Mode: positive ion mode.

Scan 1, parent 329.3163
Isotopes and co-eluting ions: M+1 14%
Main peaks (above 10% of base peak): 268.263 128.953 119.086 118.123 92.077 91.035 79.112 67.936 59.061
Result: Ion formula probably C19H41N2O2+. This scan alone may not settle the call. Observed at 338 s. Collision energy 30.

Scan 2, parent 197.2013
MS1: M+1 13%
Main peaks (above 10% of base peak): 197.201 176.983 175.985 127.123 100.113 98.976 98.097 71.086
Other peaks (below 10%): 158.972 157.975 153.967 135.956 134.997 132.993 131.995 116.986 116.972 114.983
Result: Ion formula probably C12H25N2+. The call may need more than this one scan. Observed at 339 s. Collision energy 30.

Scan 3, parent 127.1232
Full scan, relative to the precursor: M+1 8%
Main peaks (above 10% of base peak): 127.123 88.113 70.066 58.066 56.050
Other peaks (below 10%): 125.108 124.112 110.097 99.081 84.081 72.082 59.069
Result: Likely formula C7H14N2 ([M+H]+, ion C7H15N2+). Confidence 0.71. Observed at 339 s. Collision energy 30.
Peak assignments: 56.050 = C3H6N+; 58.066 = C3H8N+; 70.066 = C4H8N+; 72.082 = C4H10N+; 88.113 = C5H14N+; 110.097 = C7H12N+; 127.123 = C7H15N2+ (precursor)

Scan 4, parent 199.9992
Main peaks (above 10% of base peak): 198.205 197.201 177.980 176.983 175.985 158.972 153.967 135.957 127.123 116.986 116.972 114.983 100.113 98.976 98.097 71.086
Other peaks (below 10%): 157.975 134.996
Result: Unassigned. The spectrum may be mixed. Observed at 339 s. Collision energy 30.

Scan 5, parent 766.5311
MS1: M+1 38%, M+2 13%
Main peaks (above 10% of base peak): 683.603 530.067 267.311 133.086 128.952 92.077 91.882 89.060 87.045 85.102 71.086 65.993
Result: Ion formula probably C39H76NO13+. Confidence 0.67. Observed at 340 s. Collision energy 30.
Peak assignments: 71.086 = C5H11+; 85.102 = C6H13+; 87.045 = C4H7O2+; 89.060 = C4H9O2+; 133.086 = C6H13O3+
Chance of each structure for C39H72O13 [M+NH4]+: CCCCCCCCCc1ccc(OCCOCCOCCOCCOCCOCCOCCOCCOCCOCCOCCOCCO)cc1, p=17%; not listed, p=83%

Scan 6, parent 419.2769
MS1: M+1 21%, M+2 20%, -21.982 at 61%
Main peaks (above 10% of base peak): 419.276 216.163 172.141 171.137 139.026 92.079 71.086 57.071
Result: Ion formula probably C23H40NaO5+. This ion alone may not settle the call. Observed at 340 s. Collision energy 30.

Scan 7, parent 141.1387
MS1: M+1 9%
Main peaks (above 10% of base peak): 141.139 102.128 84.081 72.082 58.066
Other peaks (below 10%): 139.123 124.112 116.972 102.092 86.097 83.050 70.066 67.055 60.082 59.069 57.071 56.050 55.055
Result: Likely formula C8H16N2 ([M+H]+, ion C8H17N2+). Confidence 0.72. Observed at 341 s. Collision energy 30.
Peak assignments: 56.050 = C3H6N+; 57.071 = C4H9+; 58.066 = C3H8N+; 60.082 = C3H10N+; 70.066 = C4H8N+; 72.082 = C4H10N+; 84.081 = C5H10N+; 86.097 = C5H12N+; 102.128 = C6H16N+; 141.139 = C8H17N2+ (precursor)

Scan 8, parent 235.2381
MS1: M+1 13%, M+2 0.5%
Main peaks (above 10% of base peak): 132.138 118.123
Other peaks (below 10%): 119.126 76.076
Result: Ion formula probably C12H31N2O2+. The call may need more than this one scan. Confidence 0.67. Observed at 341 s. Collision energy 30.
Peak assignments: 118.123 = C6H16NO+; 132.138 = C7H18NO+

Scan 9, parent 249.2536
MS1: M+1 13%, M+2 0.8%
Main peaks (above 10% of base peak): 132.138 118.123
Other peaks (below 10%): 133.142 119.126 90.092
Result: Small ions: 132.138 C7H18NO+, 118.123 C6H16NO+. Observed at 341 s. Collision energy 30.

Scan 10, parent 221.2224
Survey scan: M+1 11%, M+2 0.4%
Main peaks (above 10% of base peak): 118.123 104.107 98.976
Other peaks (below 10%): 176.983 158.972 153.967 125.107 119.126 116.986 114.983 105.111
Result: Small ions: 118.123 C6H16NO+, 104.107 C5H14NO+. Often a marker: 104.107 (choline); isomers are possible. Observed at 341 s. Collision energy 30.

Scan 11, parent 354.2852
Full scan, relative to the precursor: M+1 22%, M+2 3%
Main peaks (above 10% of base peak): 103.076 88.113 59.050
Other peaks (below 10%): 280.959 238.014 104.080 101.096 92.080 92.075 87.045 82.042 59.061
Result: Likely formula C17H36O6 ([M+NH4]+, ion C17H40NO6+). This scan alone may not settle the call. Confidence 0.88. Observed at 342 s. Collision energy 30.
Peak assignments: 59.050 = C3H7O+; 87.045 = C4H7O2+; 101.096 = C6H13O+; 103.076 = C5H11O2+
Chance of each structure for C17H36O6 [M+NH4]+: CCCCOCCOCCOCOCCOCCOCCCC, p=38%; not listed, p=62%

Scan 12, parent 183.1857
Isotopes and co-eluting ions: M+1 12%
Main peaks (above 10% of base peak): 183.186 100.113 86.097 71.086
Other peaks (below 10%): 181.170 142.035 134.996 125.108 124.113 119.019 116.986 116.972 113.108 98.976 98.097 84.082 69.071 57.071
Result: Likely formula C11H22N2 ([M+H]+, ion C11H23N2+). Confidence 0.82. Observed at 343 s. Collision energy 30.
Peak assignments: 57.071 = C4H9+; 69.071 = C5H9+; 71.086 = C5H11+; 84.082 = C5H10N+; 86.097 = C5H12N+; 98.097 = C6H12N+; 100.113 = C6H14N+; 113.108 = C6H13N2+; 124.113 = C8H14N+; 125.108 = C7H13N2+; 183.186 = C11H23N2+ (precursor)

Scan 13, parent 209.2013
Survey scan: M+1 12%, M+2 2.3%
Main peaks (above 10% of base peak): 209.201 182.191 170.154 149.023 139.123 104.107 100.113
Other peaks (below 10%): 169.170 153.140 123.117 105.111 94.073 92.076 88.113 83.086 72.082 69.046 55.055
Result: Ion formula probably C13H25N2+. The call may need more than this one scan. Observed at 343 s. Collision energy 30.

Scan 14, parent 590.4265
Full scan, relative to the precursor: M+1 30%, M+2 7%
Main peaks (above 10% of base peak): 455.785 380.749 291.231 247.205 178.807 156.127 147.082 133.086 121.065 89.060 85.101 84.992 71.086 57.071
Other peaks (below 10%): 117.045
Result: [M+NH4]+ of C31H56O9; a weak lead is CCCCCCCCCc1ccc(OCCOCCOCCOCCOCCOCCOCCOCCO)cc1 or something close to it. Class: Phenol ethers. Confidence 0.52. Observed at 343 s. Collision energy 30.
Peak assignments: 57.071 = C4H9+; 71.086 = C5H11+; 84.992 = C3HO3+; 85.101 = C6H13+; 121.065 = C8H9O+; 147.082 = C10H11O+
Chance of each structure for C31H56O9 [M+NH4]+: CCCCCCCCCc1ccc(OCCOCCOCCOCCOCCOCCOCCOCCO)cc1, p=42%; CCCCCCC(C)(C)c1ccc(OCCOCCOCCOCCOCCOCCOCCOCCO)cc1, p=7%; CCC(C)CCC(CC)c1ccc(OCCOCCOCCOCCOCCOCCOCCOCCO)cc1, p=3%; not listed, p=48%

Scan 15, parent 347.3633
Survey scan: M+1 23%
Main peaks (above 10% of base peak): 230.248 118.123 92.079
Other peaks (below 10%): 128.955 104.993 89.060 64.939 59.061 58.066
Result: Small ions: 118.123 C6H16NO+, 89.060 C4H9O2+. Observed at 343 s. Collision energy 30.

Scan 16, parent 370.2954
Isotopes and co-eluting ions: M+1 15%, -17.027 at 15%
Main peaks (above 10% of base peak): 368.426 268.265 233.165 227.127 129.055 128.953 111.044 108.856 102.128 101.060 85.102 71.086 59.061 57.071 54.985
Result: Ion formula probably C21H40NO4+. This scan alone may not settle the call. Confidence 0.79. Observed at 343 s. Collision energy 30.
Peak assignments: 57.071 = C4H9+; 71.086 = C5H11+; 85.102 = C6H13+; 101.060 = C5H9O2+; 102.128 = C6H16N+; 111.044 = C6H7O2+; 129.055 = C6H9O3+; 268.265 = C17H34NO+

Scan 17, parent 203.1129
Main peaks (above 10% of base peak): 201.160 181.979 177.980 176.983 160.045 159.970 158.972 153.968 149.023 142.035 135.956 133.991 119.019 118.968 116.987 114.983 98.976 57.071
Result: Not annotated. The spectrum may be mixed. Observed at 343 s. Collision energy 30.

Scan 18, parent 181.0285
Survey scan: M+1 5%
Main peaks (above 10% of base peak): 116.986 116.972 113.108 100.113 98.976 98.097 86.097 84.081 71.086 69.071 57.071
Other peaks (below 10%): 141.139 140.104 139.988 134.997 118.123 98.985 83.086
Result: Unassigned. Observed at 344 s. Collision energy 30.

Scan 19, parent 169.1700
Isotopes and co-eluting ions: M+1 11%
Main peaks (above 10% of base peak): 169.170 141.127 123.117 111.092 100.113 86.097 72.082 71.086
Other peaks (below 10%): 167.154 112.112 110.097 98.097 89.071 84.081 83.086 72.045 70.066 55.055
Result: Ion formula probably C10H21N2+. Confidence 0.56. Observed at 345 s. Collision energy 30.
Peak assignments: 55.055 = C4H7+; 70.066 = C4H8N+; 71.086 = C5H11+; 72.082 = C4H10N+; 83.086 = C6H11+; 84.081 = C5H10N+; 86.097 = C5H12N+; 98.097 = C6H12N+; 100.113 = C6H14N+; 110.097 = C7H12N+; 111.092 = C6H11N2+; 112.112 = C7H14N+; 123.117 = C9H15+; 169.170 = C10H21N2+ (precursor)

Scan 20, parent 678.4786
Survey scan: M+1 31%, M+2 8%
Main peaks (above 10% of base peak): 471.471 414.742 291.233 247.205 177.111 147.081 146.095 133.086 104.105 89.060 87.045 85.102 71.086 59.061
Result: [M+NH4]+ of C35H64O11; a weak lead is CC(C)CCCCCCc1ccc(OCCOCCOCCOCCOCCOCCOCCOCCOCCOCCO)cc1 or something close to it. Class: Phenol ethers. Confidence 0.52. Observed at 345 s. Collision energy 30.
Peak assignments: 71.086 = C5H11+; 85.102 = C6H13+; 87.045 = C4H7O2+; 89.060 = C4H9O2+; 133.086 = C6H13O3+; 147.081 = C10H11O+; 291.233 = C19H31O2+
Chance of each structure for C35H64O11 [M+NH4]+: CCCCCCCCCc1ccc(OCCOCCOCCOCCOCCOCCOCCOCCOCCOCCO)cc1, p=29%; CCCCCCC(C)(C)c1ccc(OCCOCCOCCOCCOCCOCCOCCOCCOCCOCCO)cc1, p=14%; CC(C)C(C)CC(C)(C)c1ccc(OCCOCCOCCOCCOCCOCCOCCOCCOCCOCCO)cc1, p=6%; CC(C)CCCCCCc1ccc(OCCOCCOCCOCCOCCOCCOCCOCCOCCOCCO)cc1, p=3%; not listed, p=48%

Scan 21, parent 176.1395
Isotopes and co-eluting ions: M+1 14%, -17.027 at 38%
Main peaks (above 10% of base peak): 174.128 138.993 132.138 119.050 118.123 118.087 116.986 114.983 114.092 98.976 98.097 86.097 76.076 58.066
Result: Small ions: 118.123 C6H16NO+, 118.087 C5H12NO2+, 114.092 C6H12NO+, 98.097 C6H12N+, 86.097 C5H12N+, 76.076 C3H10NO+. Often a marker: 86.097 (leucine or isoleucine immonium); isomers are possible. Observed at 345 s. Collision energy 30.

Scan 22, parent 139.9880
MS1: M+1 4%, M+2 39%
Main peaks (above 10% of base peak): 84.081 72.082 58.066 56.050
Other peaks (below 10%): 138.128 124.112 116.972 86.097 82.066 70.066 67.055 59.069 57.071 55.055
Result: Unassigned. Observed at 345 s. Collision energy 30.

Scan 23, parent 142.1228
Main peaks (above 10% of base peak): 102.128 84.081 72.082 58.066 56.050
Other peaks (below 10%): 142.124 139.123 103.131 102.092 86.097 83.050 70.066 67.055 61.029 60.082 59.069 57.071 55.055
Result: Likely formula C8H15NO ([M+H]+, ion C8H16NO+). Confidence 0.80. The spectrum may be mixed. Observed at 345 s. Collision energy 30.
Peak assignments: 56.050 = C3H6N+; 57.071 = C4H9+; 58.066 = C3H8N+; 60.082 = C3H10N+; 70.066 = C4H8N+; 72.082 = C4H10N+; 84.081 = C5H10N+; 86.097 = C5H12N+; 102.092 = C5H12NO+; 142.124 = C8H16NO+ (precursor)

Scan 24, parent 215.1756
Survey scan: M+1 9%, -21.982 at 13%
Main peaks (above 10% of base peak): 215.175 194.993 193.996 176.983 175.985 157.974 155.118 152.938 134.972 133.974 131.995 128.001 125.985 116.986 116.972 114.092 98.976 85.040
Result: Ion formula probably C11H23N2O2+. The call may need more than this one scan. Much of the strong signal is not assigned to this ion. Observed at 347 s. Collision energy 30.

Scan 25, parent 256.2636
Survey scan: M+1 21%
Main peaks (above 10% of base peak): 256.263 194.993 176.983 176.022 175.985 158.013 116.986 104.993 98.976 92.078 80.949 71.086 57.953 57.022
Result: Ion formula probably C16H34NO+. This ion alone may not settle the call. Much of the strong signal is not assigned to this ion. Observed at 347 s. Collision energy 30.

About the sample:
Species: Homo sapiens
Instrument: Thermo Q Exactive Orbitrap
Study design: Untargeted lipidomics of three human cell types (THP1, K562 and mobilized peripheral blood CD34+ cells) at baseline, focusing on phospholipids relevant to endosomal antiviral immunity. The design compares cell types, each with three replicates, in both ionisation polarities.
Run details: material: cultured cells; strain: mobilized peripheral blood CD34+ cells; chromatography: Reversed phase; ACQUITY UPLC HSS T3 (150 x 2.1mm,1.8um); group: mPB-CD34+
Dataset: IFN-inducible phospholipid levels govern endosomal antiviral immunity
